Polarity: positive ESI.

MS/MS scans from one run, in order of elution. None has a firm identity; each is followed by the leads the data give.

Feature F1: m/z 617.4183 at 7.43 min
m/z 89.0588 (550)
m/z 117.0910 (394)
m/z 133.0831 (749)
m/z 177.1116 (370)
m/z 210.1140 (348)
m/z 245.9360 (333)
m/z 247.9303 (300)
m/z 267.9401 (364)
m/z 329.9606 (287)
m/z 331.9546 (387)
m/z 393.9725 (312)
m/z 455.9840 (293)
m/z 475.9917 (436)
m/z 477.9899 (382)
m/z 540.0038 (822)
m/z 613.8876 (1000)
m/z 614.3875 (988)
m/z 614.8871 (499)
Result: Fragments with one fitting formula: 117.0910 C6H13O2+, 89.0588 C4H9O2+. Possible markers: 89.0588 (polyethylene glycol unit). No formula scored well. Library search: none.

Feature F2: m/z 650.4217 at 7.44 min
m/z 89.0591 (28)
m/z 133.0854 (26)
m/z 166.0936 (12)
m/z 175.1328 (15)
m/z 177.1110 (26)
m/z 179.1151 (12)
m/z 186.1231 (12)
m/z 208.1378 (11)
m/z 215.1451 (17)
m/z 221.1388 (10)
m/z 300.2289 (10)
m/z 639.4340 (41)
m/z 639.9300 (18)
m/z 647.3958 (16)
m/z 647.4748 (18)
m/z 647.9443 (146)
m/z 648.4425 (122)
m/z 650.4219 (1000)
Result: Fragments with one fitting formula: 133.0854 C6H13O3+, 89.0591 C4H9O2+. Possible markers: 133.0854 (polyethylene glycol unit), 89.0591 (polyethylene glycol unit). No formula scored well. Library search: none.

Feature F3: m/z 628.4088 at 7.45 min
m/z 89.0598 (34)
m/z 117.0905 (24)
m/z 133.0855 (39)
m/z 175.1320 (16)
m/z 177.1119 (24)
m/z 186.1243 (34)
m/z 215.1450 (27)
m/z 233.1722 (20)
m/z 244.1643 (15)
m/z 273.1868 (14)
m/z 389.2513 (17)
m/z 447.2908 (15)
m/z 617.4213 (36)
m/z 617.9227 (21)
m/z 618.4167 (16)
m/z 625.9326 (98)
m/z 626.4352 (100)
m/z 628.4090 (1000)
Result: Tentative composition C30H62NO10S+. A better scan would help confirm this.

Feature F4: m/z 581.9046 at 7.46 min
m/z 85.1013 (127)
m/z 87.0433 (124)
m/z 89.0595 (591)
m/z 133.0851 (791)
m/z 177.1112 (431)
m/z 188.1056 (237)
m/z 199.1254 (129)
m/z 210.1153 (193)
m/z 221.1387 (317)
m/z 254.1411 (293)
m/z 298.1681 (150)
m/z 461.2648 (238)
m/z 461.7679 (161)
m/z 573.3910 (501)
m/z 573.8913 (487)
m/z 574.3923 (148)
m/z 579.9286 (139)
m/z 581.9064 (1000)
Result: Fragments with one fitting formula: 89.0595 C4H9O2+, 87.0433 C4H7O2+, 85.1013 C6H13+. Possible markers: 89.0595 (polyethylene glycol unit). No formula scored well. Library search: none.

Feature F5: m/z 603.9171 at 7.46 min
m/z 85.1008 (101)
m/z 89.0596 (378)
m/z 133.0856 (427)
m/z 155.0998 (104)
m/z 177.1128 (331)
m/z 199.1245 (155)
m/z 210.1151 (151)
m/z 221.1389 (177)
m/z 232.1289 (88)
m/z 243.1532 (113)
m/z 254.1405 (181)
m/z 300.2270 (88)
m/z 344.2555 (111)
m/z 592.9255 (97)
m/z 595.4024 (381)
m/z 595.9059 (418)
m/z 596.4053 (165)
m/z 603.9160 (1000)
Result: Fragments with one fitting formula: 133.0856 C6H13O3+, 89.0596 C4H9O2+, 85.1008 C6H13+. Possible markers: 133.0856 (polyethylene glycol unit), 89.0596 (polyethylene glycol unit). No formula scored well. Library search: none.

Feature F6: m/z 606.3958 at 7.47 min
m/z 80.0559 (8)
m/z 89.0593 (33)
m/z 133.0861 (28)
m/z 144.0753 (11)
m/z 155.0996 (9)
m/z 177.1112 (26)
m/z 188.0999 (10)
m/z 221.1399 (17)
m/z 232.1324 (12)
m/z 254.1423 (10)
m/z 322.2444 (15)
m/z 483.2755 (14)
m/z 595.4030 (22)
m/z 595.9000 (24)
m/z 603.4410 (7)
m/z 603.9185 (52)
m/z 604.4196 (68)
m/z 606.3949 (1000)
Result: Fragments with one fitting formula: 133.0861 C6H13O3+, 89.0593 C4H9O2+. Possible markers: 133.0861 (polyethylene glycol unit), 89.0593 (polyethylene glycol unit). No formula scored well. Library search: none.

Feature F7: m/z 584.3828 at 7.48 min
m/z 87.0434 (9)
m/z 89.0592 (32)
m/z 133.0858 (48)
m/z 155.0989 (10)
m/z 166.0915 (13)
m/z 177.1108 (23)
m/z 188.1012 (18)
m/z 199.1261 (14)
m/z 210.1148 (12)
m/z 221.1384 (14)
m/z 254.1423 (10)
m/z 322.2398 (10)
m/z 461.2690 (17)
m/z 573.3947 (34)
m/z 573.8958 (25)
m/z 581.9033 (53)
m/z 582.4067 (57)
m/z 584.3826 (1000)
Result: Fragments with one fitting formula: 133.0858 C6H13O3+, 89.0592 C4H9O2+, 87.0434 C4H7O2+. Possible markers: 133.0858 (polyethylene glycol unit), 89.0592 (polyethylene glycol unit). No formula scored well. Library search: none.

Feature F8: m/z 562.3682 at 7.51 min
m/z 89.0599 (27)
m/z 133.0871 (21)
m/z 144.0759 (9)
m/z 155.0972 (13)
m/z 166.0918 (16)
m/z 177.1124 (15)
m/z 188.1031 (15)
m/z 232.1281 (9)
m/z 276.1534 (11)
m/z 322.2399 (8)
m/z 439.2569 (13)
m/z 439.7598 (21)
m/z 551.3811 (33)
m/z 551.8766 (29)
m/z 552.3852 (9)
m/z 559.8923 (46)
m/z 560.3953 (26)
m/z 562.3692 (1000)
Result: Fragments with one fitting formula: 144.0759 C5H10N3O2+, 89.0599 C4H9O2+. Possible markers: 89.0599 (polyethylene glycol unit). No formula scored well. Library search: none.

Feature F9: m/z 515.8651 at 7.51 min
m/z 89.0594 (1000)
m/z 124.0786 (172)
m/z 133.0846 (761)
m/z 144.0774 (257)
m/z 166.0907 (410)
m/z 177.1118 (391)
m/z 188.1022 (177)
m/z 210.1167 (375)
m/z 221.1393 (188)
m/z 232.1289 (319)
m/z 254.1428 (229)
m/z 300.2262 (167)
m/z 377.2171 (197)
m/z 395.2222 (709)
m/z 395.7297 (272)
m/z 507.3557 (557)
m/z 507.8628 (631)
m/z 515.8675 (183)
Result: Fragments with one fitting formula: 89.0594 C4H9O2+. Possible markers: 89.0594 (polyethylene glycol unit). No formula scored well. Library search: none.

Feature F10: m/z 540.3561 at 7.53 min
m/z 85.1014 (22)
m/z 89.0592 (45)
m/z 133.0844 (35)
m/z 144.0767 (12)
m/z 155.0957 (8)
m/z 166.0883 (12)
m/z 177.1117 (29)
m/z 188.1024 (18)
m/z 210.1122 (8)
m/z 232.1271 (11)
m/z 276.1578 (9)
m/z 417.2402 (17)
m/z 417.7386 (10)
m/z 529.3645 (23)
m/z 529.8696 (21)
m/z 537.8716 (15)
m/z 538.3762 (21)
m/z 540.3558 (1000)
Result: Fragments with one fitting formula: 89.0592 C4H9O2+, 85.1014 C6H13+. Possible markers: 89.0592 (polyethylene glycol unit). No formula scored well. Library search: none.

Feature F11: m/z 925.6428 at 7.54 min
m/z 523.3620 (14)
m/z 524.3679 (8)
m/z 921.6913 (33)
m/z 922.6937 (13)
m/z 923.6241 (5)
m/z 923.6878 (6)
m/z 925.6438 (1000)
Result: Tentative composition C46H94NaO16+. This ion alone may not settle the call.

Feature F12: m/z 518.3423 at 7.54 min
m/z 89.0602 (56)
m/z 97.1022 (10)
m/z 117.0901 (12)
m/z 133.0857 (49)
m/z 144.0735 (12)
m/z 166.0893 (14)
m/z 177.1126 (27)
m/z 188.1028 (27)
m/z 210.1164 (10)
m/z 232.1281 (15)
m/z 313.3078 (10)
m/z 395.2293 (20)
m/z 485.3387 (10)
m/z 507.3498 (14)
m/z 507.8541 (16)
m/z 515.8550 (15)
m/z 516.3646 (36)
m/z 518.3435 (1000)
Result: Fragments with one fitting formula: 133.0857 C6H13O3+, 89.0602 C4H9O2+. Possible markers: 133.0857 (polyethylene glycol unit), 89.0602 (polyethylene glycol unit). No formula scored well. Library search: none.

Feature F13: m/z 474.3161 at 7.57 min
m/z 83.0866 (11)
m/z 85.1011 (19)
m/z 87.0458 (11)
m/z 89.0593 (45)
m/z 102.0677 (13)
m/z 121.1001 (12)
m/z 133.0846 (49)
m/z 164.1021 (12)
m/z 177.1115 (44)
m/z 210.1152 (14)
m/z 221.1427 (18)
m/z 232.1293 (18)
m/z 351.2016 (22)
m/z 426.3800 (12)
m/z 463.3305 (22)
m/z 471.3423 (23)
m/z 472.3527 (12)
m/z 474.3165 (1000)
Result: Fragments with one fitting formula: 89.0593 C4H9O2+, 85.1011 C6H13+. Possible markers: 89.0593 (polyethylene glycol unit). No formula scored well. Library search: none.

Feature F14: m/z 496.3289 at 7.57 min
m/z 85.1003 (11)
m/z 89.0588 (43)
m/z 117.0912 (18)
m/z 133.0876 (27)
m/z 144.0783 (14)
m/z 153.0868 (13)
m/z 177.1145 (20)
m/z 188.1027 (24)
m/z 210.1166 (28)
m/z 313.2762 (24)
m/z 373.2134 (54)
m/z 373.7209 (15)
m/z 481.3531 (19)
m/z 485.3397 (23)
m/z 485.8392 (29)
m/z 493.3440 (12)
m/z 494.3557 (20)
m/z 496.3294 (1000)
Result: Fragments with one fitting formula: 117.0912 C6H13O2+, 89.0588 C4H9O2+, 85.1003 C6H13+. Possible markers: 89.0588 (polyethylene glycol unit). No formula scored well. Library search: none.

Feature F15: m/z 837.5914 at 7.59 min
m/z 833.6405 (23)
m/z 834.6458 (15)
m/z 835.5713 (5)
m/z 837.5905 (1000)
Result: Tentative composition C42H86NaO14+. This ion alone may not settle the call.

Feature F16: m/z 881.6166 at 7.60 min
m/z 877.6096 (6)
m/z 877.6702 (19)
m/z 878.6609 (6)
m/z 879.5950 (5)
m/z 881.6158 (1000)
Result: Tentative composition C44H90NaO15+. This ion alone may not settle the call.

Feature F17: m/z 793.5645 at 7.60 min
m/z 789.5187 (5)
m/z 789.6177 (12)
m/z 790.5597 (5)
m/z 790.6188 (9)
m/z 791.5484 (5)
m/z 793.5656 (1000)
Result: Tentative composition C40H82NaO13+. This ion alone may not settle the call.

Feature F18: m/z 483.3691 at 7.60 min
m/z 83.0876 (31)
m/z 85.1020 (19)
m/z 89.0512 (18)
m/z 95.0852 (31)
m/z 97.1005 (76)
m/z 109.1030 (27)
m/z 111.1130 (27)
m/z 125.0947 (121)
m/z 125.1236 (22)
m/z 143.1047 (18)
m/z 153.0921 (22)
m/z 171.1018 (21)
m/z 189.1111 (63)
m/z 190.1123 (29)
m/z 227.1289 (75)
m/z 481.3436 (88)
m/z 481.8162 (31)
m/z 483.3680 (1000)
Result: Tentative composition C28H51O6+. A better scan would help confirm this.

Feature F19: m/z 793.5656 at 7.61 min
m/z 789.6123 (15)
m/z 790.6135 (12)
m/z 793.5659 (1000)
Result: Tentative composition C40H82NaO13+. This ion alone may not settle the call.

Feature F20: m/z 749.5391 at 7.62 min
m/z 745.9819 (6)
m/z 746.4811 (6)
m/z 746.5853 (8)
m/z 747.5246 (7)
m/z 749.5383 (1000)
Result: Tentative composition C38H78NaO12+. This ion alone may not settle the call.

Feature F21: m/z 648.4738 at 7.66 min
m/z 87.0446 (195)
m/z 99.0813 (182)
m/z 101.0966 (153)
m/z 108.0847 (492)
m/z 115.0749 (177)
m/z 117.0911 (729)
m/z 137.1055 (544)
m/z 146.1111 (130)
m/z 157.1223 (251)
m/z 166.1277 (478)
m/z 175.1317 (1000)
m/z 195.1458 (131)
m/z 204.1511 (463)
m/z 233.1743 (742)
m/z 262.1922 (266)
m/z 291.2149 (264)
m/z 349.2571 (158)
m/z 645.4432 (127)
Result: Fragments with one fitting formula: 157.1223 C9H17O2+, 117.0911 C6H13O2+, 115.0749 C6H11O2+. No formula scored well. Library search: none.

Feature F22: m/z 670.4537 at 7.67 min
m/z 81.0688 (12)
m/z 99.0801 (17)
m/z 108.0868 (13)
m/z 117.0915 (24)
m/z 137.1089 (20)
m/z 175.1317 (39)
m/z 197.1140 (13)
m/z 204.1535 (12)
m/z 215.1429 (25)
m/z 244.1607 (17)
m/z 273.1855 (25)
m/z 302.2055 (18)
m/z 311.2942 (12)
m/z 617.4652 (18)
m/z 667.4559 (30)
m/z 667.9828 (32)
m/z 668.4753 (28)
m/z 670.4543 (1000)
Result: Fragments with one fitting formula: 99.0801 C6H11O+. No formula scored well. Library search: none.

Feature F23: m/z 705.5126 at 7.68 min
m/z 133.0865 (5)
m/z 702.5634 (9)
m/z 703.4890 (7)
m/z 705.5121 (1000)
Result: Tentative composition C36H74NaO11+. This ion alone may not settle the call.

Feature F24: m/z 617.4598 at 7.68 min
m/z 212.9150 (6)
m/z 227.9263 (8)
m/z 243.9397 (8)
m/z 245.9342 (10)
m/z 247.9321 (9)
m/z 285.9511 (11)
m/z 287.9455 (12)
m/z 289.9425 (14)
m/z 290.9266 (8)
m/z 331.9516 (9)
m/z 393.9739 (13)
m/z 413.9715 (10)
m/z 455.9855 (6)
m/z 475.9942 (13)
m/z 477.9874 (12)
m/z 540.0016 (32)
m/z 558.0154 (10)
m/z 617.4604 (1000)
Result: Tentative composition C32H66NaO9+. This ion alone may not settle the call.

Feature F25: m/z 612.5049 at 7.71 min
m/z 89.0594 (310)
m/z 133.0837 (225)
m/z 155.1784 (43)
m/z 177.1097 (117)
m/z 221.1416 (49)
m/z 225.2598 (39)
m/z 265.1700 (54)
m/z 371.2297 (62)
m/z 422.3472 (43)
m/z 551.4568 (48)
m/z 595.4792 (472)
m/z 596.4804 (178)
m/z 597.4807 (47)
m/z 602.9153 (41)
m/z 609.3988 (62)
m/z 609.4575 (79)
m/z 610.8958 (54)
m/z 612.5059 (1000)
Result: Tentative composition C32H70NO9+. A better scan would help confirm this.
